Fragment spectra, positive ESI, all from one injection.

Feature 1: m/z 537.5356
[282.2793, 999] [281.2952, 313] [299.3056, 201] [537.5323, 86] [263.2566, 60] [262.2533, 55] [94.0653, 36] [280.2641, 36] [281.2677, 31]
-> Likely N-[2-(hexadecanoylamino)ethyl]hexadecanamide, CCCCCCCCCCCCCCCC(=O)NCCNC(=O)CCCCCCCCCCCCCCC or a close isomer (C34H68N2O2, [M+H]+). Class: Fatty Acyls. Eluted at 10.5 min.
Structure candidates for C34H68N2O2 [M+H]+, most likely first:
- 0.72 N-[2-(hexadecanoylamino)ethyl]hexadecanamide, CCCCCCCCCCCCCCCC(=O)NCCNC(=O)CCCCCCCCCCCCCCC
- 0.04 2-hexyl-N-[2-(2-hexyldecanoylamino)ethyl]decanamide, CCCCCCCCC(CCCCCC)C(=O)NCCNC(=O)C(CCCCCC)CCCCCCCC
- 0.24 something else

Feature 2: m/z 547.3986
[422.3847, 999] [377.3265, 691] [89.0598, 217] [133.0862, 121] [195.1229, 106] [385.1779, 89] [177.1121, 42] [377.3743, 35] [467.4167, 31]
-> Best ion formula, uncertain: C33H55O6+. This spectrum alone may not be enough to confirm it. Eluted at 10.5 min.
Structure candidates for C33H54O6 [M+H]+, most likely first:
- 0.19 Tris(2-ethylhexyl)trimellitate, CCCCC(CC)COC(=O)c1ccc(C(=O)OCC(CC)CCCC)c(C(=O)OCC(CC)CCCC)c1
- 0.09 trioctyl benzene-1,2,4-tricarboxylate, CCCCCCCCOC(=O)c1ccc(C(=O)OCCCCCCCC)c(C(=O)OCCCCCCCC)c1
- 0.07 tris(6-methylheptyl) benzene-1,2,4-tricarboxylate, CC(C)CCCCCOC(=O)c1ccc(C(=O)OCCCCCC(C)C)c(C(=O)OCCCCCC(C)C)c1
- 0.65 something else

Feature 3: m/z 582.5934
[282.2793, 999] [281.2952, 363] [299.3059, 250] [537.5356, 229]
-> Neutral losses: C2H7N to 537.5356. Ion C36H76N3O2+, likely [M+NH4]+ of C36H72N2O2; structure open. Eluted at 10.5 min.
Structure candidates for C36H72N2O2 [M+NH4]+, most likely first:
- 0.62 N-[2-(hexadecanoylamino)ethyl]octadecanamide, CCCCCCCCCCCCCCCCCC(=O)NCCNC(=O)CCCCCCCCCCCCCCC
- 0.38 something else

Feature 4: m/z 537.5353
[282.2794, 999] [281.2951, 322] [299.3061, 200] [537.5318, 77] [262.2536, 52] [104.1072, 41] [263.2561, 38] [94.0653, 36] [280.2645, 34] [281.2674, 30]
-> Likely N-[2-(hexadecanoylamino)ethyl]hexadecanamide, CCCCCCCCCCCCCCCC(=O)NCCNC(=O)CCCCCCCCCCCCCCC or a close isomer (C34H68N2O2, [M+H]+). Class: Fatty Acyls. Eluted at 10.6 min.
Structure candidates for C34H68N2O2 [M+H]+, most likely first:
- 0.72 N-[2-(hexadecanoylamino)ethyl]hexadecanamide, CCCCCCCCCCCCCCCC(=O)NCCNC(=O)CCCCCCCCCCCCCCC
- 0.04 2-hexyl-N-[2-(2-hexyldecanoylamino)ethyl]decanamide, CCCCCCCCC(CCCCCC)C(=O)NCCNC(=O)C(CCCCCC)CCCCCCCC
- 0.24 something else

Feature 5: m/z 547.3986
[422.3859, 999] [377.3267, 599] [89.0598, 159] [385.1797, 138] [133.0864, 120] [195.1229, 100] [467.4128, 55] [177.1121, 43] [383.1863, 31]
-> By mass alone: 133.0864 C6H13O3+, 89.0598 C4H9O2+. Eluted at 10.6 min.

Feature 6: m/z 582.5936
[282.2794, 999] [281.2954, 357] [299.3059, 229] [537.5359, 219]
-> Neutral losses: C2H7N to 537.5359. Ion C36H76N3O2+, likely [M+NH4]+ of C36H72N2O2; structure open. Eluted at 10.6 min.
Structure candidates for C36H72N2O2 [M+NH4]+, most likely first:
- 0.62 N-[2-(hexadecanoylamino)ethyl]octadecanamide, CCCCCCCCCCCCCCCCCC(=O)NCCNC(=O)CCCCCCCCCCCCCCC
- 0.38 something else

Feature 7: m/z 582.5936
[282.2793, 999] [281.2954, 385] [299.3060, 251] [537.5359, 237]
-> Neutral losses: C2H7N to 537.5359. Ion C36H76N3O2+, likely [M+NH4]+ of C36H72N2O2; structure open. Eluted at 10.7 min.
Structure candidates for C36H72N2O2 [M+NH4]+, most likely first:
- 0.62 N-[2-(hexadecanoylamino)ethyl]octadecanamide, CCCCCCCCCCCCCCCCCC(=O)NCCNC(=O)CCCCCCCCCCCCCCC
- 0.38 something else

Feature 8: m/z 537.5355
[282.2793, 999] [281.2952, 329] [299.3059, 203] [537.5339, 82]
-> Likely N-[2-(hexadecanoylamino)ethyl]hexadecanamide, CCCCCCCCCCCCCCCC(=O)NCCNC(=O)CCCCCCCCCCCCCCC or a close isomer (C34H68N2O2, [M+H]+). Class: Fatty Acyls. Eluted at 10.7 min.
Structure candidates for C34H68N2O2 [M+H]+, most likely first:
- 0.72 N-[2-(hexadecanoylamino)ethyl]hexadecanamide, CCCCCCCCCCCCCCCC(=O)NCCNC(=O)CCCCCCCCCCCCCCC
- 0.04 2-hexyl-N-[2-(2-hexyldecanoylamino)ethyl]decanamide, CCCCCCCCC(CCCCCC)C(=O)NCCNC(=O)C(CCCCCC)CCCCCCCC
- 0.24 something else

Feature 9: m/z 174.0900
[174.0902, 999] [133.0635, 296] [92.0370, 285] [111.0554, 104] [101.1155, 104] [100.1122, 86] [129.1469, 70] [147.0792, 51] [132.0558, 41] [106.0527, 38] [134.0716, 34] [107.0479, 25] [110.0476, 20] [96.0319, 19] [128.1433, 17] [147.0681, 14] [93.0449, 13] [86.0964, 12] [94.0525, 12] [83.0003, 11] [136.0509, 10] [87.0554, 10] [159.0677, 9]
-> Neutral losses: HCN to 147.0792. By mass alone: 134.0716 C7H8N3+, 132.0558 C7H6N3+, 100.1122 C6H14N+. Eluted at 10.8 min.

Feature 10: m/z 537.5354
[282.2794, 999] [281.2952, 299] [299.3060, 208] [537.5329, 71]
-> Likely N-[2-(hexadecanoylamino)ethyl]hexadecanamide, CCCCCCCCCCCCCCCC(=O)NCCNC(=O)CCCCCCCCCCCCCCC or a close isomer (C34H68N2O2, [M+H]+). Eluted at 10.8 min.
Structure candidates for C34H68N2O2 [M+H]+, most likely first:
- 0.73 N-[2-(hexadecanoylamino)ethyl]hexadecanamide, CCCCCCCCCCCCCCCC(=O)NCCNC(=O)CCCCCCCCCCCCCCC
- 0.04 2-hexyl-N-[2-(2-hexyldecanoylamino)ethyl]decanamide, CCCCCCCCC(CCCCCC)C(=O)NCCNC(=O)C(CCCCCC)CCCCCCCC
- 0.23 something else

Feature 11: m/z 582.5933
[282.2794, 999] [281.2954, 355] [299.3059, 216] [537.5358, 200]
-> Neutral losses: C2H7N to 537.5358. Ion C36H76N3O2+, likely [M+NH4]+ of C36H72N2O2; structure open. Eluted at 10.9 min.
Structure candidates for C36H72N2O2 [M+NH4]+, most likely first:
- 0.62 N-[2-(hexadecanoylamino)ethyl]octadecanamide, CCCCCCCCCCCCCCCCCC(=O)NCCNC(=O)CCCCCCCCCCCCCCC
- 0.38 something else

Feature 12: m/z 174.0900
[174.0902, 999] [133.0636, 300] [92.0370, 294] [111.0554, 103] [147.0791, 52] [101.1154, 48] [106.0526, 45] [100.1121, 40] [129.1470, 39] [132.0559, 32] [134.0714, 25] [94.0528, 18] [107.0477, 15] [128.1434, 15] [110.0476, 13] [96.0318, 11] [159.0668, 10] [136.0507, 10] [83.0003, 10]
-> Neutral losses: HCN to 147.0791. By mass alone: 134.0714 C7H8N3+, 132.0559 C7H6N3+, 100.1121 C6H14N+. Eluted at 10.9 min.

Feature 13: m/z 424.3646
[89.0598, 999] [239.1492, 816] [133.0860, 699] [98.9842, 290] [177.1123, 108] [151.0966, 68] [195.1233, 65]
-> Likely Laureth-5, CCCCCCCCCCCCOCCOCCOCCOCCOCCO or a close isomer (C22H46O6, [M+NH4]+). Class: Organooxygen compounds. Eluted at 11.0 min.
Structure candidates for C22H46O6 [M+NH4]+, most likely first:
- 0.48 Laureth-5, CCCCCCCCCCCCOCCOCCOCCOCCOCCO
- 0.17 CCCCCCCCCCC(C)OCCOCCOCCOCCOCCO
- 0.09 CCCCCCCCCC(CC)OCCOCCOCCOCCOCCO
- 0.04 CCCCCCCC(CCCC)OCCOCCOCCOCCOCCO
- 0.22 something else

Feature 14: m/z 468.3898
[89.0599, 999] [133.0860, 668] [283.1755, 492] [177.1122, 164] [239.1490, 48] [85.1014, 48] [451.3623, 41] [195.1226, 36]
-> Ion C24H54NO7+, likely [M+NH4]+ of C24H50O7; structure open. Class: Organooxygen compounds. Eluted at 11.0 min.
Structure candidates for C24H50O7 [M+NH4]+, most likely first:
- 0.38 Hexaethylene glycol monododecyl ether, CCCCCCCCCCCCOCCOCCOCCOCCOCCOCCO
- 0.05 CCCCCCCCCCC(C)OCCOCCOCCOCCOCCOCCO (in silico)
- 0.57 something else

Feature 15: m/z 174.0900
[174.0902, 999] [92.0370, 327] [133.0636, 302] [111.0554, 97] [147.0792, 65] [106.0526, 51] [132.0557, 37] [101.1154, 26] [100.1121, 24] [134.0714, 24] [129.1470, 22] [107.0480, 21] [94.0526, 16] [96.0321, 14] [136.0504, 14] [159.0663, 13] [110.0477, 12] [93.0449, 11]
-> Neutral losses: HCN to 147.0792. By mass alone: 134.0714 C7H8N3+, 132.0557 C7H6N3+, 100.1121 C6H14N+. Eluted at 11.0 min.

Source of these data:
MS platform: Q Exactive
Preparation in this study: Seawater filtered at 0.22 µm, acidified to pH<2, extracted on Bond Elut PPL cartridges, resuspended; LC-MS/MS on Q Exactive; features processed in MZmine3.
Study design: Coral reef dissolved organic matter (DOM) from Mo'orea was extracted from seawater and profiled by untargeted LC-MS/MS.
Run type: pooled QC
Method: Q Exactive LC-MS/MS, PPL extract
Project: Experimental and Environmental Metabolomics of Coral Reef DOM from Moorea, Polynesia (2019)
